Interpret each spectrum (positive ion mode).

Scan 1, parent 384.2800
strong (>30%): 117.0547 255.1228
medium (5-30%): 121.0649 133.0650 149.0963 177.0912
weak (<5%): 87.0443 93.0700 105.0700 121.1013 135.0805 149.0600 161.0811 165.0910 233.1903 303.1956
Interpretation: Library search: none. No formula scored well. Low-mass fragments fit 149.0963 C10H13O+, 121.0649 C8H9O+, 117.0547 C5H9O3+. Eluted at 648 s.

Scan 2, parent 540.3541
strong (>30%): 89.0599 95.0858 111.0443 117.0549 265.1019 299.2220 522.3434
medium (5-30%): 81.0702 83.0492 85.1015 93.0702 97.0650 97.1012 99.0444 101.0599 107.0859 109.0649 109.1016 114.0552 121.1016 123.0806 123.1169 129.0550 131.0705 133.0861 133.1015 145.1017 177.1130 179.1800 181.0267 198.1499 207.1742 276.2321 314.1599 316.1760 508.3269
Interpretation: Tentatively Methyl tumonoate B, CCCCCCCC=C(C)C(O)C(C)C(=O)N1CCCC1C(=O)OC(C(=O)OC(C)C(=O)OC)C(C)CC or a related isomer (C29H49NO8, [M+H]+). (p = 0.50). Eluted at 663 s.
Possible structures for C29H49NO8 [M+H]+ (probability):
Methyl tumonoate B, CCCCCCCC=C(C)C(O)C(C)C(=O)N1CCCC1C(=O)OC(C(=O)OC(C)C(=O)OC)C(C)CC (10%)
something else (90%)
Fragment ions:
m/z 522.3434 C29H48NO7+ (loss of H2O)
m/z 508.3269 C28H46NO7+ (loss of CH4O)
m/z 316.1760 C15H26NO6+
m/z 314.1599 C15H24NO6+
m/z 299.2220 C17H31O4+
m/z 276.2321 C18H30NO+
m/z 265.1019 C21H13+
m/z 207.1742 C14H23O+
m/z 198.1499 C11H20NO2+
m/z 179.1800 C13H23+
m/z 145.1017 C11H13+
m/z 133.1015 C10H13+
m/z 131.0705 C6H11O3+
m/z 129.0550 C6H9O3+
m/z 123.1169 C9H15+
m/z 123.0806 C8H11O+
m/z 121.1016 C9H13+
m/z 117.0549 C5H9O3+
m/z 114.0552 C5H8NO2+
m/z 111.0443 C6H7O2+
m/z 109.1016 C8H13+
m/z 109.0649 C7H9O+
m/z 107.0859 C8H11+
m/z 101.0599 C5H9O2+
m/z 99.0444 C5H7O2+
m/z 97.1012 C7H13+
m/z 97.0650 C6H9O+
m/z 95.0858 C7H11+
m/z 93.0702 C7H9+
m/z 85.1015 C6H13+
m/z 83.0492 C5H7O+
m/z 81.0702 C6H9+

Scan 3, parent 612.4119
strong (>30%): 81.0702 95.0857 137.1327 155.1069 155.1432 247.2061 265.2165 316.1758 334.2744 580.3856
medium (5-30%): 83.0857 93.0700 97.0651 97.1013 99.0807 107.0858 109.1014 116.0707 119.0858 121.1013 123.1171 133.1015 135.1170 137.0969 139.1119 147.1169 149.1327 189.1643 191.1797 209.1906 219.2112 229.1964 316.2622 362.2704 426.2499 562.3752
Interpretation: C33H58NO9+; most likely C33H57NO9 as [M+H]+. No structure assigned. (p = 0.79). Eluted at 657 s.
Fragment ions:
m/z 580.3856 C32H54NO8+ (loss of CH4O)
m/z 562.3752 C32H52NO7+ (loss of CH6O2)
m/z 426.2499 C22H36NO7+
m/z 362.2704 C22H36NO3+
m/z 334.2744 C21H36NO2+
m/z 316.1758 C15H26NO6+
m/z 265.2165 C17H29O2+
m/z 247.2061 C17H27O+
m/z 219.2112 C16H27+
m/z 209.1906 C14H25O+
m/z 191.1797 C14H23+
m/z 189.1643 C14H21+
m/z 155.1432 C10H19O+
m/z 155.1069 C9H15O2+
m/z 149.1327 C11H17+
m/z 147.1169 C11H15+
m/z 139.1119 C9H15O+
m/z 137.1327 C10H17+
m/z 137.0969 C9H13O+
m/z 135.1170 C10H15+
m/z 133.1015 C10H13+
m/z 123.1171 C9H15+
m/z 121.1013 C9H13+
m/z 119.0858 C9H11+
m/z 116.0707 C5H10NO2+
m/z 109.1014 C8H13+
m/z 107.0858 C8H11+
m/z 99.0807 C6H11O+
m/z 97.1013 C7H13+
m/z 97.0651 C6H9O+
m/z 95.0857 C7H11+
m/z 93.0700 C7H9+
m/z 83.0857 C6H11+
m/z 81.0702 C6H9+

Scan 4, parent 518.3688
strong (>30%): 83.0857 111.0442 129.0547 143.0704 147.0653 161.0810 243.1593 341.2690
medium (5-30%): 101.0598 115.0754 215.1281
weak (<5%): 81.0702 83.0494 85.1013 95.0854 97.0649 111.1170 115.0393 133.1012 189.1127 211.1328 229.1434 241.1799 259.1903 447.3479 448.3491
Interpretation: Tentative composition C27H52NO8+. (p = 0.56). Eluted at 670 s.
Fragment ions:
m/z 341.2690 C20H37O4+
m/z 243.1593 C13H23O4+
m/z 215.1281 C11H19O4+
m/z 161.0810 C7H13O4+
m/z 147.0653 C6H11O4+
m/z 143.0704 C7H11O3+
m/z 129.0547 C6H9O3+
m/z 115.0754 C6H11O2+
m/z 111.0442 C6H7O2+
m/z 101.0598 C5H9O2+
m/z 83.0857 C6H11+
m/z 83.0494 C5H7O+

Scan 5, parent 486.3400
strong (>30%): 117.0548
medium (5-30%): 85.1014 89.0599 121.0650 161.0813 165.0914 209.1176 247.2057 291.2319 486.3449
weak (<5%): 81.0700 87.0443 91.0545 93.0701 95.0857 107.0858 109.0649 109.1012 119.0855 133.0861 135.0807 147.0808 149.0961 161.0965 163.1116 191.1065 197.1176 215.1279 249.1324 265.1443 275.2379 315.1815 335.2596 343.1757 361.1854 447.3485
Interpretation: Tentative composition C24H49NNaO7+. This ion alone may not settle the call. (p = 0.58). Eluted at 658 s.
Fragment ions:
m/z 486.3449 precursor
m/z 247.2057 C17H27O+
m/z 209.1176 C12H17O3+
m/z 165.0914 C10H13O2+
m/z 161.0813 C7H13O4+
m/z 121.0650 C8H9O+
m/z 117.0548 C5H9O3+
m/z 85.1014 C6H13+

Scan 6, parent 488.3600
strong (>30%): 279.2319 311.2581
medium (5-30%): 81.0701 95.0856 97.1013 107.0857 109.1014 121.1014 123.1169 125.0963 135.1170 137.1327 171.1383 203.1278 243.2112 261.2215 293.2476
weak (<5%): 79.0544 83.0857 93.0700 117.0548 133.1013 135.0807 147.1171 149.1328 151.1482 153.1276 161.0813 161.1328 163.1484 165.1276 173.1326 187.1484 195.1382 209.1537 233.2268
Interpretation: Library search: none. Candidate ion formulas, none certain: C26H50NO7+ (100% of fragment height). Low-mass fragments fit 171.1383 C10H19O2+, 137.1327 C10H17+, 135.1170 C10H15+, 125.0963 C8H13O+, 123.1169 C9H15+, 121.1014 C9H13+, 109.1014 C8H13+, 107.0857 C8H11+, 97.1013 C7H13+, 95.0856 C7H11+, 81.0701 C6H9+. Eluted at 658 s.

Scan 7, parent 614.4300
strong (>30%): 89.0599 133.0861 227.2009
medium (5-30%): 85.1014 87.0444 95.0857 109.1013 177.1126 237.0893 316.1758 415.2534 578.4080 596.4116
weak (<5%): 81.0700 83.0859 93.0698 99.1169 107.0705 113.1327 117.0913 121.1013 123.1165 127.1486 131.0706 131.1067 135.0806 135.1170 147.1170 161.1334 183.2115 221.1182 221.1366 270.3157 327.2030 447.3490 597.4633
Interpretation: Tentative composition C33H60NO9+. (p = 0.76). Eluted at 662 s.
Fragment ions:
m/z 316.1758 C15H26NO6+
m/z 227.2009 C14H27O2+
m/z 131.1067 C7H15O2+
m/z 131.0706 C6H11O3+
m/z 109.1013 C8H13+
m/z 95.0857 C7H11+
m/z 87.0444 C4H7O2+
m/z 85.1014 C6H13+
m/z 81.0700 C6H9+

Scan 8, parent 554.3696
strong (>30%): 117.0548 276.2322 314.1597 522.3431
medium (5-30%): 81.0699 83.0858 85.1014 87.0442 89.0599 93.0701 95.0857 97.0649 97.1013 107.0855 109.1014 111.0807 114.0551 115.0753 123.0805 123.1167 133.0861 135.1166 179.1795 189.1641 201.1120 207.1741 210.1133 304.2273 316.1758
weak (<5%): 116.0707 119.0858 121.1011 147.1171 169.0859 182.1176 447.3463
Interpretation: C30H52NO8+; most likely C30H51NO8 as [M+H]+. No structure assigned. Class: Peptidomimetics. (p = 0.90). Eluted at 668 s.
Fragment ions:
m/z 522.3431 C29H48NO7+ (loss of CH4O)
m/z 447.3463 C28H47O4+
m/z 316.1758 C15H26NO6+
m/z 314.1597 C15H24NO6+
m/z 304.2273 C19H30NO2+
m/z 276.2322 C18H30NO+
m/z 210.1133 C11H16NO3+
m/z 207.1741 C14H23O+
m/z 201.1120 C10H17O4+
m/z 189.1641 C14H21+
m/z 182.1176 C10H16NO2+
m/z 179.1795 C13H23+
m/z 169.0859 C9H13O3+
m/z 147.1171 C11H15+
m/z 135.1166 C10H15+
m/z 123.1167 C9H15+
m/z 123.0805 C8H11O+
m/z 121.1011 C9H13+
m/z 119.0858 C9H11+
m/z 117.0548 C5H9O3+
m/z 116.0707 C5H10NO2+
m/z 115.0753 C6H11O2+
m/z 114.0551 C5H8NO2+
m/z 111.0807 C7H11O+
m/z 109.1014 C8H13+
m/z 107.0855 C8H11+
m/z 97.1013 C7H13+
m/z 97.0649 C6H9O+
m/z 95.0857 C7H11+
m/z 93.0701 C7H9+
m/z 87.0442 C4H7O2+
m/z 85.1014 C6H13+
m/z 83.0858 C6H11+
m/z 81.0699 C6H9+

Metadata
Source given for the study: environmental samples
Acquired on: Q Exactive
Setting: coral reef, Moorea
Extract: solid-phase extraction (PPL)
Material: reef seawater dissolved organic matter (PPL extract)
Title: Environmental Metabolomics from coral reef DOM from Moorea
